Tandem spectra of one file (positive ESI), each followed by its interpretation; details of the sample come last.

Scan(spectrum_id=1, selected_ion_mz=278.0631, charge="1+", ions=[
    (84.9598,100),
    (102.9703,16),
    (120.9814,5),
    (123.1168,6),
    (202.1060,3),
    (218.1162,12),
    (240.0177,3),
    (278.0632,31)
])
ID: The ion is C11H13NNaO6+. This ion alone may not settle the call. Some main peaks are unassigned, so the spectrum may be mixed. tR 164 s.

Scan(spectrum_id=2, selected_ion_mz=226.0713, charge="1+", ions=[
    (95.0491,12,"C6H7O+ loss of C4H5NO4"),
    (110.0600,14,"C6H8NO+ loss of C4H4O4"),
    (122.0600,9,"C7H8NO+ loss of C3H4O4"),
    (123.0440,11,"C7H7O2+ loss of C3H5NO3"),
    (138.0549,10,"C7H8NO2+ loss of C3H4O3"),
    (151.0264,5),
    (166.0499,100,"C8H8NO3+ loss of C2H4O2")
])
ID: Tentatively HDMBOA, COc1ccc2c(c1)OC(O)C(=O)N2OC (C10H11NO5, [M+H]+). tR 165 s.
Chance of each structure for C10H11NO5 [M+H]+: HDMBOA, COc1ccc2c(c1)OC(O)C(=O)N2OC (66%) | 4-hydroxy-2,7-dimethoxy-1,4-benzoxazin-3-one, COc1ccc2c(c1)OC(OC)C(=O)N2O (4%) | COC(=O)C(=O)Nc1cc(OC)ccc1O (in silico) (3%) | none of these (27%)

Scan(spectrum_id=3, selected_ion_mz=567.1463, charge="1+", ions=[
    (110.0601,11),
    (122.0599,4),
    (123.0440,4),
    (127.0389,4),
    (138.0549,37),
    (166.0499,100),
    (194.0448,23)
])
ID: Candidate ion formulas, none certain: C24H27N2O14+ 0.14. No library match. tR 165 s.

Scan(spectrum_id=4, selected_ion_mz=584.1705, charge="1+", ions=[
    (102.0914,3),
    (110.0601,8,"C6H8NO+"),
    (122.0599,3),
    (127.0389,4),
    (138.0549,30,"C7H8NO2+"),
    (166.0499,100,"C8H8NO3+"),
    (194.0447,24,"C9H8NO4+")
])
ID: Tentative composition C24H30N3O14+. tR 165 s.

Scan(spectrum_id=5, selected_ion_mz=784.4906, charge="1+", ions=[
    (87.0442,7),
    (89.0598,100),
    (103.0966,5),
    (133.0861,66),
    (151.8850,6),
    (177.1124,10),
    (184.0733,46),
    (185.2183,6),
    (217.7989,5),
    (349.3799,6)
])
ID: By mass alone: 133.0861 C6H13O3+, 89.0598 C4H9O2+, 87.0442 C4H7O2+. Often a marker: 133.0861 (polyethylene glycol unit), 89.0598 (polyethylene glycol unit); isomers are possible. No confident formula. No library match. tR 165 s.

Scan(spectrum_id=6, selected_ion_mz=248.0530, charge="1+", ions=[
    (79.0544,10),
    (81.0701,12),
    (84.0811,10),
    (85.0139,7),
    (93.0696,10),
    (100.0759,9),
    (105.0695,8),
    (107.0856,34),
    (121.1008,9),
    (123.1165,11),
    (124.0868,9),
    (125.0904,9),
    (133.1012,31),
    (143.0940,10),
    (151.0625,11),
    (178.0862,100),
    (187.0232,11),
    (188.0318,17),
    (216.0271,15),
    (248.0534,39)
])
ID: The ion is C10H11NNaO5+. This ion alone may not settle the call. tR 167 s.

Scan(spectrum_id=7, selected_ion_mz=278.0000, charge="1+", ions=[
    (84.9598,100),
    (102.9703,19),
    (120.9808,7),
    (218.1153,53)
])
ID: Likely inorganic or metal-containing ion. tR 167 s.

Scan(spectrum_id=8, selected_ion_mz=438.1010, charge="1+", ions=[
    (87.0442,6,"C4H7O2+"),
    (89.0598,13,"C4H9O2+"),
    (95.0106,4,"C3H4NaO2+"),
    (125.0211,5,"C4H6NaO3+"),
    (133.0858,8,"C6H13O3+"),
    (140.0681,28,"C5H11NNaO2+"),
    (141.0523,12,"C5H10NaO3+"),
    (153.0160,5,"C5H6NaO4+"),
    (155.0312,7,"C5H8NaO4+"),
    (156.0392,5),
    (169.0472,100,"C6H10NaO4+"),
    (185.0418,15,"C6H10NaO5+"),
    (197.0417,6,"C7H10NaO5+"),
    (213.0371,14,"C7H10NaO6+"),
    (214.0442,5),
    (216.0271,6,"C9H7NNaO4+"),
    (259.0424,5,"C8H12NaO8+ loss of C9H9NO3"),
    (407.0824,61,"C16H18NNaO10+•"),
    (408.0896,3)
])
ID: Ion C17H21NNaO11+, likely [M+Na]+ of C17H21NO11; structure open. This ion alone may not settle the call. tR 170 s.

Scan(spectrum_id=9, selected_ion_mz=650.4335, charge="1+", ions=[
    (87.0441,17,"C4H7O2+"),
    (89.0598,100,"C4H9O2+"),
    (103.0755,9,"C5H11O2+"),
    (133.0858,64,"C6H13O3+"),
    (147.1018,6,"C7H15O3+"),
    (161.0605,4),
    (177.1119,16,"C8H17O4+"),
    (336.1206,63),
    (337.1240,67)
])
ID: Ion C29H64NO14+, likely [M+NH4]+ of C29H60O14; structure open. Likely class: Organooxygen compounds. A better scan would help confirm this. tR 178 s.

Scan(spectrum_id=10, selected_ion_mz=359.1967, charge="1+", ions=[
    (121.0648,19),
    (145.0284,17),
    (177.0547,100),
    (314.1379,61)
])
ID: Mass differences fit C2H7N to 314.1379. Candidate ion formulas, none certain: C20H27N2O4+ 0.87. Top candidate: [M+H]+ of C20H26N2O4. Under C20H27N2O4+: assigned ions: 314.1379 C18H20NO4+, 177.0547 C10H9O3+, 145.0284 C9H5O2+, 121.0648 C8H9O+. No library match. tR 180 s.

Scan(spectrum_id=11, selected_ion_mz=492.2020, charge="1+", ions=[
    (121.0648,29,"C8H9O+"),
    (137.0597,100,"C8H9O2+"),
    (143.0490,4,"C10H7O+"),
    (145.0650,3),
    (147.0439,3),
    (160.0519,4),
    (161.0597,8,"C10H9O2+"),
    (163.0756,5,"C10H11O2+"),
    (164.0704,5,"C9H10NO2+"),
    (173.0594,3),
    (175.0401,5),
    (175.0754,40,"C11H11O2+"),
    (177.0906,3),
    (187.0753,13,"C12H11O2+"),
    (201.0546,87,"C12H9O3+"),
    (203.0704,6,"C12H11O3+"),
    (205.0858,9,"C12H13O3+"),
    (277.0858,4,"C18H13O3+"),
    (279.1013,7,"C18H15O3+"),
    (305.0809,8,"C19H13O4+ loss of C9H17NO3"),
    (307.0977,5,"C19H15O4+ loss of C9H15NO3"),
    (309.1116,3),
    (311.1272,11,"C19H19O4+ loss of C9H11NO3"),
    (325.1066,10,"C19H17O5+ loss of C9H13NO2"),
    (337.1077,7,"C20H17O5+ loss of C8H13NO2"),
    (355.1176,25,"C20H19O6+ loss of C8H11NO"),
    (447.3470,4),
    (492.2014,22,"C28H30NO7+ precursor")
])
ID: Tentative composition C28H30NO7+. tR 182 s.

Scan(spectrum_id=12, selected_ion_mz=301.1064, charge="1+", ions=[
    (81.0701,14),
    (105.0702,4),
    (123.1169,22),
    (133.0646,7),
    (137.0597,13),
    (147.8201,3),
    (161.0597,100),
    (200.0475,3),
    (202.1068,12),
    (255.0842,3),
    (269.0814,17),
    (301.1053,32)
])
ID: Mass differences fit CH4O to 269.0814. By mass alone: 123.1169 C9H15+, 81.0701 C6H9+. No confident formula. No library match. tR 183 s.

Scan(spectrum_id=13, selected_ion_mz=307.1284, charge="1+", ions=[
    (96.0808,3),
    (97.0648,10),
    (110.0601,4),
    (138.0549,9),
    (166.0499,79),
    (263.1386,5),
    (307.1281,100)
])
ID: Candidate ion formulas, none certain: C15H19N2O5+ 0.82. Top candidate: [M+H]+ of C15H18N2O5. Under C15H19N2O5+: main product ions: 263.1386 C14H19N2O3+, 166.0499 C8H8NO3+, 138.0549 C7H8NO2+, 110.0601 C6H8NO+, 97.0648 C6H9O+. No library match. tR 183 s.

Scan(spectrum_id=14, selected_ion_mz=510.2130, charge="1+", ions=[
    (91.0541,4),
    (119.0493,8,"C8H7O+"),
    (121.0648,35,"C8H9O+ (*CCc1ccc(O)cc1)"),
    (133.0283,10,"C8H5O2+"),
    (137.0596,13,"C8H9O2+"),
    (145.0284,18,"C9H5O2+"),
    (147.0441,10,"C9H7O2+ coumaroyl acylium"),
    (149.0599,6,"C9H9O2+"),
    (161.0597,5,"C10H9O2+"),
    (164.0705,4,"C9H10NO2+ (*C(=O)NCCc1ccc(O)cc1)"),
    (165.0547,4),
    (175.0391,8,"C10H7O3+"),
    (177.0547,100,"C10H9O3+ feruloyl acylium"),
    (179.0702,4,"C10H11O3+"),
    (187.0752,4),
    (192.0655,10,"C10H10NO3+"),
    (201.0546,52,"C12H9O3+"),
    (213.0550,4,"C13H9O3+"),
    (279.1006,4),
    (305.0797,6,"C19H13O4+"),
    (311.1279,4),
    (312.1224,22,"C18H18NO4+ (*Oc1ccc(C=CC(=O)NCCc2ccc(O)cc2)cc1OC)"),
    (314.1377,6,"C18H20NO4+ (*Oc1ccc(C=CC(=O)NCCc2ccc(O)cc2)cc1OC)"),
    (325.1070,13,"C19H17O5+ loss of C9H15NO3"),
    (337.1077,4),
    (355.1179,10,"C20H19O6+ loss of C8H13NO2"),
    (462.1913,10,"C27H28NO6+ loss of CH4O2"),
    (492.2030,5,"C28H30NO7+ loss of H2O")
])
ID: Likely Erythro-canabisine H, COc1cc(C(O)C(CO)Oc2ccc(C=CC(=O)NCCc3ccc(O)cc3)cc2OC)ccc1O (C28H31NO8, [M+H]+). Likely class: Lignan glycosides. tR 185 s.
Chance of each structure for C28H31NO8 [M+H]+: Erythro-canabisine H, COc1cc(C(O)C(CO)Oc2ccc(C=CC(=O)NCCc3ccc(O)cc3)cc2OC)ccc1O (74%) | none of these (26%)

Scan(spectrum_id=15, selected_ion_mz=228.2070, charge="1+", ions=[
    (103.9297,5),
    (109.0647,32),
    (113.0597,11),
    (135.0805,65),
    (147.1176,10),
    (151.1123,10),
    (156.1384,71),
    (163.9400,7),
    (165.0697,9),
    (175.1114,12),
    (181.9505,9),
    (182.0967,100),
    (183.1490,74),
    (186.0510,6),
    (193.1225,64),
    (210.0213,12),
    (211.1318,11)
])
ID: Tentative composition C12H26N3O+. A better scan would help confirm this. tR 192 s.

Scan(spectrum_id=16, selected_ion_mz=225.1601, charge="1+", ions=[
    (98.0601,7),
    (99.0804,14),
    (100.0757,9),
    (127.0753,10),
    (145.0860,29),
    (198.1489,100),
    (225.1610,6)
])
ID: Tentative composition C15H22Na+. This ion alone may not settle the call. Some main peaks are unassigned, so the spectrum may be mixed. tR 192 s.

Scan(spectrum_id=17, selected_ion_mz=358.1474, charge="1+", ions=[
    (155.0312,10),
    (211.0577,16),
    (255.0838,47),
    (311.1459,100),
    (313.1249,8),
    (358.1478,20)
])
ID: Candidate ion formulas, none certain: C14H25NNaO8+ 0.55. Top candidate: [M+Na]+ of C14H25NO8. Under C14H25NNaO8+: main product ions: 313.1249 C13H22NaO7+, 255.0838 C10H16NaO6+, 211.0577 C8H12NaO5+, 155.0312 C5H8NaO4+. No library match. tR 194 s.

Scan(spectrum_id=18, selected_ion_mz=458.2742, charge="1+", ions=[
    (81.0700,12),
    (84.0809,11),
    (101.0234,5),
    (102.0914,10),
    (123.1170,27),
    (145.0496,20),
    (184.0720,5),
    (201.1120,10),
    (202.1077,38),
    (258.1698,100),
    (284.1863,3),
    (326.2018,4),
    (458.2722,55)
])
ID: Candidate ion formulas, none certain: C23H40NO8+ 0.73. Under C23H40NO8+: assigned ions: 258.1698 C13H24NO4+, 202.1077 C9H16NO4+, 201.1120 C10H17O4+, 145.0496 C6H9O4+, 123.1170 C9H15+, 101.0234 C4H5O3+, 81.0700 C6H9+. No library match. tR 197 s.

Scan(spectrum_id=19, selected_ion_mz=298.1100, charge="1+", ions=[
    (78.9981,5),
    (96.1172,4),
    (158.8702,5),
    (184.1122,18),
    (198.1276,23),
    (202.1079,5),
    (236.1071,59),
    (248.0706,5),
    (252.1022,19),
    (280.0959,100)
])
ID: Tentative composition C14H20NO4S+. A better scan would help confirm this. tR 198 s.

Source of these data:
Organism or sample type: Zea mays
Instrument: Q-Exactive
Preparation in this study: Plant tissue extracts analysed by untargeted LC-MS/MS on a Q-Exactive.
Material: root
Time: time point T4
Treatment: uninoculated control
Dataset: Corn Time Laps II
Keywords: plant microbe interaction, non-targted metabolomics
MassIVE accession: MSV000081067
